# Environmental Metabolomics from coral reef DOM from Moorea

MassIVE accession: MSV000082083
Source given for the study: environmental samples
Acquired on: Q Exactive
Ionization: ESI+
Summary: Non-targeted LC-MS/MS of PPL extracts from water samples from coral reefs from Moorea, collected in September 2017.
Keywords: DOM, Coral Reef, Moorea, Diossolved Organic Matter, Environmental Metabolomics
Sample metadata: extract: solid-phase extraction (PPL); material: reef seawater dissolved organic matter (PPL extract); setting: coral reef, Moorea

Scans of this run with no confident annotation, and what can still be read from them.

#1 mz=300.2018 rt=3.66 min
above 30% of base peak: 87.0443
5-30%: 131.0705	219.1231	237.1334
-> [M+NH4]+ of C12H26O7; best candidate, uncertain: Hexaethylene glycol, OCCOCCOCCOCCOCCOCCO. Confidence 0.61.
Peak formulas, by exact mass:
237.1334 C10H21O6+ loss of C2H9NO
219.1231 C10H19O5+ loss of C2H11NO2
131.0705 C6H11O3+
87.0443 C4H7O2+
Structure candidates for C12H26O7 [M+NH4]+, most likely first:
Hexaethylene glycol, OCCOCCOCCOCCOCCOCCO (0.61)
something else (0.39)

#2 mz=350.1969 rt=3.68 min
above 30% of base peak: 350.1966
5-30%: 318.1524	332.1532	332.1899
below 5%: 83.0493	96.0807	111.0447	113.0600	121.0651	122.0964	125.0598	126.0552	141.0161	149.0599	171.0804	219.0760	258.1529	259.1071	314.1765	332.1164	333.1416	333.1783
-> Tentative composition C19H28NO5+. This scan alone may not settle the call.

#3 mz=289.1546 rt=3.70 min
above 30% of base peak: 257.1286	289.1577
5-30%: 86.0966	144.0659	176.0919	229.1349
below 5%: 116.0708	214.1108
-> Mass differences fit CH4O to 257.1286. Ranked ion formulas (unconfirmed): C16H21N2O3+, score 0.76. The first would be C16H20N2O3 as [M+H]+. Under C16H21N2O3+: fragment formulas: 257.1286 C15H17N2O2+, 144.0659 C6H10NO3+, 86.0966 C5H12N+. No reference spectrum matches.

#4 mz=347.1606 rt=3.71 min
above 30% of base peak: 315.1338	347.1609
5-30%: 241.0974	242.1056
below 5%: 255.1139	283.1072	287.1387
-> Tentatively COc1cc(-c2nc3c(n2O)C(=O)CC(C)(C)C3)cc(OC)c1OC or a related isomer (C18H22N2O5, [M+H]+). Confidence 0.52.
Peak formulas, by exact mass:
347.1609 C18H23N2O5+ precursor
315.1338 C17H19N2O4+ loss of CH4O
287.1387 C16H19N2O3+ loss of C2H4O2
255.1139 C15H15N2O2+ loss of C3H8O3
241.0974 C14H13N2O2+

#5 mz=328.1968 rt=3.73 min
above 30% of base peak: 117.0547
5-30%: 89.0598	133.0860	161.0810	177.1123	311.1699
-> [M+NH4]+ of C13H26O8, probably COC(=O)COCCOCCOCCOCCOCCO. Class: Carboxylic acids and derivatives. Confidence 0.73.
Peak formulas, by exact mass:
311.1699 C13H27O8+ loss of NH3
177.1123 C8H17O4+ from *CCOCCOCCOCCO
161.0810 C7H13O4+
133.0860 C6H13O3+ from *CCOCCOCCO
117.0547 C5H9O3+
89.0598 C4H9O2+ from *CCOCCO
Structure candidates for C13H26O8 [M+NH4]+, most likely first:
COC(=O)COCCOCCOCCOCCOCCO (0.73)
something else (0.27)

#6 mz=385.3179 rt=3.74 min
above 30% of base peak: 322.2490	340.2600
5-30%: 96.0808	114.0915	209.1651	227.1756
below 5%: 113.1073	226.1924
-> Mass differences fit C2H7N to 340.2600. Low-mass fragments fit 114.0915 C6H12NO+, 96.0808 C6H10N+. Ranked ion formulas (unconfirmed): C20H41N4O3+, score 0.41. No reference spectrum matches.

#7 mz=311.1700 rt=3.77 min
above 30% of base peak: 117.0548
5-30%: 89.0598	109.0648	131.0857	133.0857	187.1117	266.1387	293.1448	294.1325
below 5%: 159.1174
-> Ion C13H27O8+, likely [M+H]+ of C13H26O8; structure open. Confidence 0.89.
Peak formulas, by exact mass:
159.1174 C12H15+
133.0857 C6H13O3+
131.0857 C10H11+
117.0548 C5H9O3+
109.0648 C7H9O+
89.0598 C4H9O2+
Structure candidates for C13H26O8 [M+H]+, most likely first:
COC(=O)COCCOCCOCCOCCOCCO (0.14)
something else (0.86)

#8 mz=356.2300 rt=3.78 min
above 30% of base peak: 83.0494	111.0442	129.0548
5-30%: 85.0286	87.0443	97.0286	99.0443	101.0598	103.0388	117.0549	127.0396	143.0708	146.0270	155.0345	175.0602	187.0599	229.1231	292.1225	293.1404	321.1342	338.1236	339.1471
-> Low-mass fragments fit 155.0345 C7H7O4+, 143.0708 C7H11O3+, 129.0548 C6H9O3+, 127.0396 C6H7O3+, 117.0549 C5H9O3+, 111.0442 C6H7O2+, 103.0388 C4H7O3+, 101.0598 C5H9O2+, 99.0443 C5H7O2+, 97.0286 C5H5O2+, 87.0443 C4H7O2+, 85.0286 C4H5O2+, 83.0494 C5H7O+. No confident formula. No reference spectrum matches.

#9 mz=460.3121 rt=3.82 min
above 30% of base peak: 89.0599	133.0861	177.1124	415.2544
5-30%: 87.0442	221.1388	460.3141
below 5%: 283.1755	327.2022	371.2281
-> [M+NH4]+ of C20H42O10; best candidate, uncertain: PEG-10EO, CCOCCOCCOCCOCCOCCOCCOCCOCCOCCO. Class: Organooxygen compounds. Confidence 0.55.
Peak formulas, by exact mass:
460.3141 C20H46NO10+ precursor
415.2544 C18H39O10+ loss of C2H7N
221.1388 C10H21O5+
177.1124 C8H17O4+
133.0861 C6H13O3+
89.0599 C4H9O2+
87.0442 C4H7O2+
Structure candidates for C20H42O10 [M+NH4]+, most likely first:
PEG-10EO, CCOCCOCCOCCOCCOCCOCCOCCOCCOCCO (0.55)
something else (0.45)

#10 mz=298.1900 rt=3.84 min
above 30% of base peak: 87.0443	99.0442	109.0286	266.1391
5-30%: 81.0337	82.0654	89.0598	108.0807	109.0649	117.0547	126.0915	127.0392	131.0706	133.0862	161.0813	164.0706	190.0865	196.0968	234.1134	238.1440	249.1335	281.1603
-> Low-mass fragments fit 133.0862 C6H13O3+, 126.0915 C7H12NO+, 109.0649 C7H9O+, 108.0807 C7H10N+, 89.0598 C4H9O2+, 87.0443 C4H7O2+, 82.0654 C5H8N+, 81.0337 C5H5O+. Commonly read as 89.0598 (polyethylene glycol unit), though other structures fit. No confident formula. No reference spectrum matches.

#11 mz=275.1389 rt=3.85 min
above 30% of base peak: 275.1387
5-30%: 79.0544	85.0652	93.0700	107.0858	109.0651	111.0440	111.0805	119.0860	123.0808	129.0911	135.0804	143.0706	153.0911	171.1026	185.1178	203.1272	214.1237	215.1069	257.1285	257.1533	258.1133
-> Ion formula C15H19N2O3+; adduct and structure open. This scan alone may not settle the call. Confidence 0.94.
Peak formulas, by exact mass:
275.1387 C15H19N2O3+ precursor
258.1133 C15H16NO3+ loss of NH3
257.1285 C15H17N2O2+ loss of H2O
215.1069 C14H15O2+ loss of CH4N2O
214.1237 C14H16NO+ loss of CH3NO2
171.1026 C9H15O3+
153.0911 C9H13O2+
143.0706 C7H11O3+
135.0804 C9H11O+
129.0911 C7H13O2+
123.0808 C8H11O+
119.0860 C9H11+
111.0805 C7H11O+
111.0440 C6H7O2+
109.0651 C7H9O+
107.0858 C8H11+
93.0700 C7H9+
85.0652 C5H9O+
79.0544 C6H7+

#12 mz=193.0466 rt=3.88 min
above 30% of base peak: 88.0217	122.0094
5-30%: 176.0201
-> [M+H]+ of C6H12N2OS2, probably (3-amino-3-oxopropyl) N,N-dimethylcarbamodithioate, CN(C)C(=S)SCCC(N)=O. Class: Carboxylic acids and derivatives. Confidence 0.72.
Peak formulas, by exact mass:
176.0201 C6H10NOS2+ loss of NH3
122.0094 C3H8NS2+ loss of C3H5NO
88.0217 C3H6NS+
Structure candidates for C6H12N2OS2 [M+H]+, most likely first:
(3-amino-3-oxopropyl) N,N-dimethylcarbamodithioate, CN(C)C(=S)SCCC(N)=O (0.72)
something else (0.28)

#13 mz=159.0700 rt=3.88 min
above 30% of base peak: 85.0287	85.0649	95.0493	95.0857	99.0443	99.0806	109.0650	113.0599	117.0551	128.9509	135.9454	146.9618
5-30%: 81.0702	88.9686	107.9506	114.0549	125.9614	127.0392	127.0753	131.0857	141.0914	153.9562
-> Reads as inorganic or metal-containing ion. This scan alone may not settle the call. Confidence 0.78.

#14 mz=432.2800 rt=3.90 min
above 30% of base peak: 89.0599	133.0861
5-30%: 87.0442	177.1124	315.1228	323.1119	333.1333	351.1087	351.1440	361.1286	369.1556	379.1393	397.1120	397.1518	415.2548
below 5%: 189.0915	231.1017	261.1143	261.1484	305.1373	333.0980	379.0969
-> Likely Nonaethylene glycol, OCCOCCOCCOCCOCCOCCOCCOCCOCCO or a close isomer (C18H38O10, [M+NH4]+). Class: Organooxygen compounds. Confidence 0.83.
Peak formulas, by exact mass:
415.2548 C18H39O10+ loss of NH3
231.1017 C14H15O3+
189.0915 C12H13O2+
177.1124 C8H17O4+
133.0861 C6H13O3+
89.0599 C4H9O2+
87.0442 C4H7O2+
Structure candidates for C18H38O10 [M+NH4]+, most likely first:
Nonaethylene glycol, OCCOCCOCCOCCOCCOCCOCCOCCOCCO (0.46)
something else (0.54)

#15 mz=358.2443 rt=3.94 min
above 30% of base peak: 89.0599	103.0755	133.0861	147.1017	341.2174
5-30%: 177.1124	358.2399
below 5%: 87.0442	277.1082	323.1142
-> [M+NH4]+ of C15H32O8, probably COCCOCCOCCOCCOCCOCCOCCO. Class: Organooxygen compounds. Confidence 0.76.
Peak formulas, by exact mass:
358.2399 C15H36NO8+ precursor
341.2174 C15H33O8+ loss of NH3
177.1124 C8H17O4+
147.1017 C7H15O3+ from *CCOCCOCCOC
133.0861 C6H13O3+
103.0755 C5H11O2+ from *CCOCCOC
89.0599 C4H9O2+
Structure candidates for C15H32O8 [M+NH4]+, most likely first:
COCCOCCOCCOCCOCCOCCOCCO (0.76)
something else (0.24)
